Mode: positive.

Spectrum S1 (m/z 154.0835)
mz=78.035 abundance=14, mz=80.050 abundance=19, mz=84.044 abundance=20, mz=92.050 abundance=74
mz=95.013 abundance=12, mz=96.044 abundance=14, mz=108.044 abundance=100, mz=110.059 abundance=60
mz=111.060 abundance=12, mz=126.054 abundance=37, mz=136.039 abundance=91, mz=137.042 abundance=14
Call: Ion formula probably C6H13NNaO2+. This ion alone may not settle the call. It comes off at 0.4 min.

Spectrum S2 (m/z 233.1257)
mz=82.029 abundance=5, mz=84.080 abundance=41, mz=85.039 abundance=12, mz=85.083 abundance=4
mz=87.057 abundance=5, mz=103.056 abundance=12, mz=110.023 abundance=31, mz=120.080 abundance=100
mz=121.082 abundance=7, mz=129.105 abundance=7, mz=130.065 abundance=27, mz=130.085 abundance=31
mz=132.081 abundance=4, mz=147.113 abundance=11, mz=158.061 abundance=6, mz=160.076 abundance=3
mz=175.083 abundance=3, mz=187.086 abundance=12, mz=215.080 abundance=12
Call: By mass alone: 120.080 C8H10N+, 110.023 C5H4NO2+, 85.039 C3H5N2O+, 84.080 C5H10N+. No confident formula. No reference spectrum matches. It comes off at 0.5 min.

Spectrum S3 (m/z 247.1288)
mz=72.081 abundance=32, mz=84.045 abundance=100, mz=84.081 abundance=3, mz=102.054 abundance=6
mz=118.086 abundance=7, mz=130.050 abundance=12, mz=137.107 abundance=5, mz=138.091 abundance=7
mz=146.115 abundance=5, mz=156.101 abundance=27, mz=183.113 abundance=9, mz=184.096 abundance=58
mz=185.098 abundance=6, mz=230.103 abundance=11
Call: Tentatively gamma-glutamylvaline, CC(C)C(NC(=O)CCC(N)C(=O)O)C(=O)O (C10H18N2O5, [M+H]+). It comes off at 0.5 min.
Peak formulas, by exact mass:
- 230.103 C10H16NO5+ loss of NH3
- 184.096 C9H14NO3+ loss of CH5NO2
- 183.113 C9H15N2O2+ loss of CH2O2 + H2O
- 156.101 C8H14NO2+ loss of C2H5NO3
- 138.091 C8H12NO+
- 137.107 C8H13N2+
- 130.050 C5H8NO3+
- 118.086 C5H12NO2+
- 102.054 C4H8NO2+
- 84.045 C4H6NO+
- 72.081 C4H10N+
Chance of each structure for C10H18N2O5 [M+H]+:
- gamma-glutamylvaline, CC(C)C(NC(=O)CCC(N)C(=O)O)C(=O)O: 0.56
- 2-amino-5-[[(1S)-1-carboxybutyl]amino]-5-oxopentanoic acid, CCCC(NC(=O)CCC(N)C(=O)O)C(=O)O: 0.04
- H-glu-val-oh, CC(C)C(NC(=O)C(N)CCC(=O)O)C(=O)O: 0.03
- something else: 0.37

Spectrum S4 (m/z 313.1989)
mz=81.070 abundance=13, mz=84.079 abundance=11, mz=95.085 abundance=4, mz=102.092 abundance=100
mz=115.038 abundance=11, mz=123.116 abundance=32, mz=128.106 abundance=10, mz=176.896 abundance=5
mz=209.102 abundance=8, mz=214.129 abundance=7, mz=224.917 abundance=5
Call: By mass alone: 123.116 C9H15+, 115.038 C5H7O3+, 102.092 C5H12NO+, 81.070 C6H9+. No confident formula. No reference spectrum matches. It comes off at 3.1 min.

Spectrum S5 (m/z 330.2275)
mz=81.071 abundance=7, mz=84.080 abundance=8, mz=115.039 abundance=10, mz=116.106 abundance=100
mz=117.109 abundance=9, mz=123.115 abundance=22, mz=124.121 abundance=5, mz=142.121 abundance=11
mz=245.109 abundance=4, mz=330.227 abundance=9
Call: By mass alone: 115.039 C5H7O3+, 84.080 C5H10N+. Ranked ion formulas (unconfirmed): C17H32NO5+, score 0.50. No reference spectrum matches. It comes off at 3.5 min.

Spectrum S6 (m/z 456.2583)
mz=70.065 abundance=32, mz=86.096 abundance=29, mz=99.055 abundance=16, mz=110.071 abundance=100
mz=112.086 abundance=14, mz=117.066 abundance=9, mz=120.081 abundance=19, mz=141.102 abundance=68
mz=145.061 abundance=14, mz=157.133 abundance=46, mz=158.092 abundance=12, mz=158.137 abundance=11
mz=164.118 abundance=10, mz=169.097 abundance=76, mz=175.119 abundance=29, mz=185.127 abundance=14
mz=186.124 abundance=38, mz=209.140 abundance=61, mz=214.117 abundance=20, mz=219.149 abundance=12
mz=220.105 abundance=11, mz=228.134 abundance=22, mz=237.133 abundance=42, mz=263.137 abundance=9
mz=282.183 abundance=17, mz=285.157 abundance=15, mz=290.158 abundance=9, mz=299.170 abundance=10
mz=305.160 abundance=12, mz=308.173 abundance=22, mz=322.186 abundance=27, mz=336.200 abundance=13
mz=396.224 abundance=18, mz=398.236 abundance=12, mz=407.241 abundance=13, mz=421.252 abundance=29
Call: By mass alone: 157.133 C8H17N2O+, 120.081 C8H10N+, 112.086 C5H10N3+, 110.071 C5H8N3+, 99.055 C4H7N2O+, 86.096 C5H12N+, 70.065 C4H8N+. No confident formula. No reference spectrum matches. It comes off at 4.1 min.

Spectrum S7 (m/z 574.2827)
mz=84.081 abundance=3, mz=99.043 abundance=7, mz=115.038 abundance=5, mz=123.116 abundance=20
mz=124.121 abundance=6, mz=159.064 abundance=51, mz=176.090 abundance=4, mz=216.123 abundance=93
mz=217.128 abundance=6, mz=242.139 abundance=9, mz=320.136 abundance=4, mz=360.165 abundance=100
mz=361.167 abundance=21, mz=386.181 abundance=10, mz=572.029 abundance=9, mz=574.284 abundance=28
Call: Ion formula probably C27H44NO12+. It comes off at 4.5 min.
Peak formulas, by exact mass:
- 574.284 precursor
- 386.181 C18H28NO8+
- 360.165 C16H26NO8+
- 242.139 C12H20NO4+
- 216.123 C10H18NO4+
- 176.090 C7H14NO4+
- 159.064 C7H11O4+
- 123.116 C9H15+
- 115.038 C5H7O3+
- 99.043 C5H7O2+

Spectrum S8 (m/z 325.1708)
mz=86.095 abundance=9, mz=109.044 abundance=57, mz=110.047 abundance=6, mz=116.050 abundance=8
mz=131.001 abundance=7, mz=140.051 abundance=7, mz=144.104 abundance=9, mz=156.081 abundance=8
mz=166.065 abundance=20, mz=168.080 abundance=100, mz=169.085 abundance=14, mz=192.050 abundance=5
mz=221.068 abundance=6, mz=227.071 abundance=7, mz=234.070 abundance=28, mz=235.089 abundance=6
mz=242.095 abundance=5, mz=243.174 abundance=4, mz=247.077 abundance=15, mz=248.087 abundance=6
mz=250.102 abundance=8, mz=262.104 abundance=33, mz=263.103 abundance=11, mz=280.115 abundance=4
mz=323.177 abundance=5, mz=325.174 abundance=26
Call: By mass alone: 116.050 C8H6N+. No confident formula. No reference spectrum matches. It comes off at 4.7 min.

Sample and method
Organism or sample type: Homo sapiens
Mass spectrometer: maXis
Clinical group: HIV+, Current MDD
Mdd onset: After HIV
Material: blood plasma
Data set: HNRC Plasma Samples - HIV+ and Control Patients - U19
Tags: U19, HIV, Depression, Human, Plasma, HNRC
